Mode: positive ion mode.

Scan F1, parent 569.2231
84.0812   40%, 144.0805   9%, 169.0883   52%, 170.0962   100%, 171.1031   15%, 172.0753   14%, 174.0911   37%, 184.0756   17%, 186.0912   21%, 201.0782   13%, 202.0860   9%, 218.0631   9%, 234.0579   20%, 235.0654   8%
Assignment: Tentatively CN(C)c1cccc2c(S(=O)(=O)NCCCCCNS(=O)(=O)c3cccc4c(N(C)C)cccc34)cccc12 (C29H36N4O4S2, [M+H]+). Confidence 0.57. tR 26.3 min.
Structure candidates for C29H36N4O4S2 [M+H]+, most likely first: CN(C)c1cccc2c(S(=O)(=O)NCCCCCNS(=O)(=O)c3cccc4c(N(C)C)cccc34)cccc12 (0.57); CN(C)c1cccc2c(S(=O)(=O)N(CCCCCN)S(=O)(=O)c3cccc4c(N(C)C)cccc34)cccc12 (0.07); something else (0.36)
Fragment ions: 84.0812 C5H10N+; 144.0805 C10H10N+; 169.0883 C12H11N+•; 170.0962 C12H12N+; 172.0753 C11H10NO+; 174.0911 C11H12NO+; 186.0912 C12H12NO+; 201.0782 C10H9N4O+; 202.0860 C12H12NO2+; 218.0631 C12H12NOS+; 235.0654 C10H11N4OS+

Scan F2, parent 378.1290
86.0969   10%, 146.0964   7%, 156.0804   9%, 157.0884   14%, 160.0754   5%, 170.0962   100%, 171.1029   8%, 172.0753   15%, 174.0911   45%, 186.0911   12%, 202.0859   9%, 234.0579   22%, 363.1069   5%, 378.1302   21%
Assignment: Probably not a sample metabolite as such: calcium adduct ion, CaC14H25N3O5Na+. Confidence 0.57. tR 26.4 min.

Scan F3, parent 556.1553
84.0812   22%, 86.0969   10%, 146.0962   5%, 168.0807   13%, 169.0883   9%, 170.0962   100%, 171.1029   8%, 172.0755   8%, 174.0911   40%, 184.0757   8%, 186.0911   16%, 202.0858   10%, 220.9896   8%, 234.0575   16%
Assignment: Tentative composition C27H30N3O6S2+. Confidence 0.81. tR 26.4 min.
Fragment ions: 84.0812 C5H10N+; 86.0969 C5H12N+; 146.0962 C10H12N+; 170.0962 C12H12N+; 171.1029 C9H15O3+; 172.0755 C11H10NO+; 174.0911 C11H12NO+; 186.0911 C12H12NO+; 202.0858 C12H12NO2+; 220.9896 C2H9N2O6S2+

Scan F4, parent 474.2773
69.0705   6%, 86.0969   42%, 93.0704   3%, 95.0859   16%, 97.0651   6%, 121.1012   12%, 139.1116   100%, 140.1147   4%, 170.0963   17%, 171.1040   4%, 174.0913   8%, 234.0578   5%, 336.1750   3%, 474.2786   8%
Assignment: Tentative composition C26H40N3O3S+. Confidence 0.62. tR 26.4 min.
Structure candidates for C26H39N3O3S [M+H]+, most likely first: CN(C)c1cccc2c(S(=O)(=O)NCCCCCNC3C4CCCOC4C3(C)C)cccc12 (in silico) (0.11); something else (0.89)
Fragment ions: 69.0705 C5H9+; 86.0969 C5H12N+; 95.0859 C7H11+; 97.0651 C6H9O+; 121.1012 C9H13+; 139.1116 C9H15O+; 170.0963 C12H12N+; 174.0913 C11H12NO+; 474.2786 precursor

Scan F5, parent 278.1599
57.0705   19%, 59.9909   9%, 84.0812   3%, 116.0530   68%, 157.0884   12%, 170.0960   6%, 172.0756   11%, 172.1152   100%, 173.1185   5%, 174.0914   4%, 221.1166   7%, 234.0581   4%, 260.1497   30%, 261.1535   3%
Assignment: Likely formula C13H27NOS2 ([M+H]+, ion C13H28NOS2+). Confidence 0.75. tR 26.9 min.
Fragment ions: 57.0705 C4H9+; 59.9909 CH2NS+; 116.0530 C5H10NS+ (C8H18OS lost); 172.1152 C9H18NS+ (C4H10OS lost)

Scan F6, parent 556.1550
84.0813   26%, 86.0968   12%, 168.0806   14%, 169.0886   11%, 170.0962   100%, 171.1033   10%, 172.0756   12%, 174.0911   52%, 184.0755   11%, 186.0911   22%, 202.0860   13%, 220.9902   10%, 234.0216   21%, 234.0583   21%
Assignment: Tentative composition C27H30N3O6S2+. Confidence 0.81. tR 27.1 min.
Fragment ions: 84.0813 C5H10N+; 86.0968 C5H12N+; 169.0886 C12H11N+•; 170.0962 C12H12N+; 172.0756 C11H10NO+; 174.0911 C11H12NO+; 186.0911 C12H12NO+; 202.0860 C12H12NO2+; 234.0583 C12H12NO2S+

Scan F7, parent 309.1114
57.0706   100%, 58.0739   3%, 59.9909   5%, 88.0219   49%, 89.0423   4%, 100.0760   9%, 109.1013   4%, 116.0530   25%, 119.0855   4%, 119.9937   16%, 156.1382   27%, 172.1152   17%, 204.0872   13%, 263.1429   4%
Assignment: Tentative composition C11H21N2O6S+. The call may need more than this one scan. Confidence 0.53. tR 27.3 min.
Fragment ions: 57.0706 C4H9+; 59.9909 CH2NS+; 88.0219 C3H6NS+; 100.0760 C5H10NO+; 109.1013 C8H13+; 116.0530 C5H10NS+ (C6H11NO6 lost); 119.0855 C9H11+ (C2H10N2O6S lost); 119.9937 C2H2NO5+ (C9H19NOS lost); 156.1382 C9H18NO+ (C2H3NO5S lost); 172.1152 C9H18NS+ (C2H3NO6 lost); 204.0872 C8H14NO5+ (C3H7NOS lost)

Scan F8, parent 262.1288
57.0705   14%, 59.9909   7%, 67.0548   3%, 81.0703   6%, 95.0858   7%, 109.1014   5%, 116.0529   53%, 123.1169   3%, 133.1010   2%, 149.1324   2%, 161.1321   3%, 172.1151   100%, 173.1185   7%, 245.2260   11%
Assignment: Likely formula C12H23NOS2 ([M+H]+, ion C12H24NOS2+). Confidence 0.82. tR 27.3 min.
Structure candidates for C12H23NOS2 [M+H]+, most likely first: CCCCN(CCCC)C(=S)SCC(C)=O (in silico) (0.15); CCCCN(CCCC)C(=S)SCC1CO1 (in silico) (0.03); something else (0.82)
Fragment ions: 57.0705 C4H9+; 59.9909 CH2NS+; 81.0703 C6H9+ (C6H15NOS2 lost); 95.0858 C7H11+ (C5H13NOS2 lost); 109.1014 C8H13+ (C4H11NOS2 lost); 116.0529 C5H10NS+ (C7H14OS lost); 172.1151 C9H18NS+ (C3H6OS lost)

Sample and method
Source given for the study: environmental samples
Sample metadata: method: carboxylic derivatization
Study: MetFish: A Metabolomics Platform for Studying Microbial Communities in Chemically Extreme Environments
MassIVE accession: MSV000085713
